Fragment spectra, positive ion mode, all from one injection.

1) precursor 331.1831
81.0703(30) <C6H9+>
93.0680(22)
105.0328(32) <C7H5O+>
107.0829(25)
121.1028(23)
135.0742(24)
149.0578(110)
150.0603(23)
329.1725(33)
331.1829(999)
Annotation: Ion formula probably C18H28NaO4+. Another ion of the same compound would help confirm this. (p = 0.58). It comes off at 6.4 min.

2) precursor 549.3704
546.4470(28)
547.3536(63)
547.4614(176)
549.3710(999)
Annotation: Ion formula probably C30H54NaO7+. A better scan would help confirm this. It comes off at 9.2 min.

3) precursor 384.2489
79.0543(29)
103.0536(75) <C8H7+>
129.0693(28)
131.0477(147) <C9H7O+>
135.0421(999) <C8H7O2+>
136.0461(70)
145.0571(34)
149.0565(45)
157.0655(32)
161.0579(82) <C10H9O2+>
173.0608(41) <C11H9O2+>
175.0750(62) <C11H11O2+>
187.0715(74)
283.1661(41) <C19H23O2+>
384.2482(233) <C24H34NO3+ precursor>
Annotation: Composition C24H34NO3+; not identified further. A better scan would help confirm this. (p = 0.94). It comes off at 8.0 min.

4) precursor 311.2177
79.0530(147) <C6H7+>
81.0685(368) <C6H9+>
91.0529(866) <C7H7+>
93.0686(187) <C7H9+>
95.0473(453) <C6H7O+>
95.0840(716) <C7H11+>
105.0689(195) <C8H9+>
107.0832(152)
109.0976(218)
117.0685(264) <C9H9+>
119.0839(491) <C9H11+>
121.0636(166) <C8H9O+>
121.1016(174) <C9H13+>
123.0433(235) <C7H7O2+>
123.0775(189)
131.0831(428)
133.0966(209)
135.0787(304) <C9H11O+>
135.1140(345)
137.0572(156)
137.0911(184)
137.1307(647) <C10H17+>
141.1249(533)
145.0961(155)
153.0912(146) <C9H13O2+>
161.1305(897) <C12H17+>
163.0743(190) <C10H11O2+>
173.0975(166)
179.1406(237) <C12H19O+>
193.1555(895)
197.1507(343)
233.1850(164)
247.2023(461) <C17H27O+ loss of CH2O2 + H2O>
275.1967(999) <C18H27O2+ loss of 2 H2O>
276.1999(194)
293.2073(279) <C18H29O3+ loss of H2O>
Annotation: Ion formula probably C18H31O4+. Another ion of the same compound would help confirm this. (p = 0.64). It comes off at 6.9 min.

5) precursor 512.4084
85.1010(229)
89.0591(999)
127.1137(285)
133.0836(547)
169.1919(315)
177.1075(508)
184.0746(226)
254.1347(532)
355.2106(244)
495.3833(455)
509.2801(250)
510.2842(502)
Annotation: Ion formula probably C26H58NO8+. A better scan would help confirm this. It comes off at 7.9 min.

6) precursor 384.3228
81.0662(50)
105.0681(999) <C8H9+>
106.0719(116)
107.0833(49)
122.0944(154) <C8H12N+>
148.0764(100) <C9H10NO+>
384.3231(97) <C26H42NO+ precursor>
Annotation: Ion C26H42NO+, likely [M+H]+ of C26H41NO; structure open. (p = 0.72). It comes off at 9.1 min.

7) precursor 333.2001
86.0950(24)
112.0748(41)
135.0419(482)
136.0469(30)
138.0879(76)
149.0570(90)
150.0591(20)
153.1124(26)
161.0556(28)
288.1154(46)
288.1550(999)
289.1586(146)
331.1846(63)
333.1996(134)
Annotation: Ion formula probably C18H30NaO4+. A better scan would help confirm this. Some main peaks are unassigned, so the spectrum may be mixed. It comes off at 6.0 min.

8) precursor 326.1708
70.0627(21)
95.0469(26)
96.0548(21)
98.0584(525) <C5H8NO+>
99.0622(23)
103.0524(255) <C8H7+>
124.0756(35)
131.0472(999) <C9H7O+>
132.0506(109)
135.0392(34)
135.1085(21)
136.0719(28)
137.0809(44)
150.0612(20)
150.0901(319) <C9H12NO+>
151.0923(49)
161.0560(246)
164.1031(35)
165.1119(469)
166.0905(21)
166.1138(37)
326.1700(107)
Annotation: [M+H]+ of C20H23NO3; best candidate, uncertain: O=C(C=CC=CCCC=Cc1ccc2c(c1)OCO2)N1CCCC1. Class: Benzodioxoles. (p = 0.70). It comes off at 6.6 min.
Ranked candidates for C20H23NO3 [M+H]+: O=C(C=CC=CCCC=Cc1ccc2c(c1)OCO2)N1CCCC1 70% | not listed 30%

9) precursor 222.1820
67.0533(44) <C5H7+>
70.0635(46) <C4H8N+>
81.0318(190) <C5H5O+>
81.0687(47) <C6H9+>
91.0534(75) <C7H7+>
95.0481(107) <C6H7O+>
98.0583(226) <C5H8NO+>
108.0709(59)
109.0467(49)
110.0957(66) <C7H12N+>
124.0738(225) <C7H10NO+ loss of C7H14>
136.0736(48) <C8H10NO+ loss of C6H14>
138.0883(71)
149.0152(45)
150.0900(190) <C9H12NO+ loss of C5H12>
151.0959(53)
151.1127(48) <C10H15O+ loss of C4H9N>
165.1129(70)
166.1207(60) <C10H16NO+ loss of C4H8>
194.1866(79)
222.1819(999)
Annotation: Likely the lipid FA 10:2 amide of pyrrolidine (C14H23NO, [M+H]+). (p = 0.78). It comes off at 6.6 min.

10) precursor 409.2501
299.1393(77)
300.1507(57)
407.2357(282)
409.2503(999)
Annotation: Ion formula probably C21H38NaO6+. A better scan would help confirm this. It comes off at 5.9 min.

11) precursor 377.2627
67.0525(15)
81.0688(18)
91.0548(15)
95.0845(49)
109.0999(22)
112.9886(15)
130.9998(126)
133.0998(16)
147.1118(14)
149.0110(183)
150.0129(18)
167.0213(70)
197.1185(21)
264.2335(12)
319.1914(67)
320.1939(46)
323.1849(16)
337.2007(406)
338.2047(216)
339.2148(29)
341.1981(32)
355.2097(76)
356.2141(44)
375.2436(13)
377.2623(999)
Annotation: Composition C21H38NaO4+; not identified further. Another ion of the same compound would help confirm this. It comes off at 8.2 min.

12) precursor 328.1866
103.0524(212) <C8H7+>
131.0470(999) <C9H7O+>
132.0506(99)
135.0415(34)
152.1044(67)
161.0577(229) <C10H9O2+>
162.0611(25)
167.1287(75)
328.1878(23) <C20H26NO3+ precursor>
Annotation: Composition C20H26NO3+; not identified further. Class: Benzodioxoles. A better scan would help confirm this. (p = 0.98). It comes off at 6.8 min.

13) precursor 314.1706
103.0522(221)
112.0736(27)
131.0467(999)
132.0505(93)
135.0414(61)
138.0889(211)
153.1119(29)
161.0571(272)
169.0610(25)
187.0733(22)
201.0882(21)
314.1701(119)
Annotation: Ion formula probably C19H24NO3+. A better scan would help confirm this. Some main peaks are unassigned, so the spectrum may be mixed. It comes off at 6.5 min.

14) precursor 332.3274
91.0530(549) <C7H7+>
92.0571(24)
149.0603(33)
240.2156(21)
240.2661(890) <C16H34N+ loss of C7H8>
241.2691(186)
332.3273(999) <C23H42N+ precursor>
Annotation: Ion formula probably C23H42N+. A better scan would help confirm this. (p = 0.76). It comes off at 7.6 min.
Ranked candidates for C23H42N [M]+: dodecyl-[(4-ethylphenyl)methyl]-dimethylazanium, CCCCCCCCCCCC[N+](C)(C)Cc1ccc(CC)cc1 42% | not listed 58%

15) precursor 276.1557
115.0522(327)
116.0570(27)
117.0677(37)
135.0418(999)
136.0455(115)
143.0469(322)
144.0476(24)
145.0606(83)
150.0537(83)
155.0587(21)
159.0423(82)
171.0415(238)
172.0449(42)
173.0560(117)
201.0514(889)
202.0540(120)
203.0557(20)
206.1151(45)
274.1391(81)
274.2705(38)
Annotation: Composition C16H22NO3+; not identified further. Some main peaks are unassigned, so the spectrum may be mixed. It comes off at 5.9 min.

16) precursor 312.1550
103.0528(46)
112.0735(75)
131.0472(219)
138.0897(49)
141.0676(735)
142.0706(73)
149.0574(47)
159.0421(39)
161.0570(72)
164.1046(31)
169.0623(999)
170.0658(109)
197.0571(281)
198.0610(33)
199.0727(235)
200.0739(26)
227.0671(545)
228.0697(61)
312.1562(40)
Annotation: Ion formula probably C19H22NO3+. A better scan would help confirm this. Some main peaks are unassigned, so the spectrum may be mixed. It comes off at 6.5 min.

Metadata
Source given for the study: food metagenome
Instrument: maXis
Method: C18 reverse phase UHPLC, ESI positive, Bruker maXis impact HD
Material: Brussels_sprouts_cooked_from_fresh_fat_added_in_cooking
Setting: solid material, frozen
Food category: food_source_plant
Extract: ethanol-water (19:1)
Dataset: GFOP - Food - Beverage - Data set 1
Keywords: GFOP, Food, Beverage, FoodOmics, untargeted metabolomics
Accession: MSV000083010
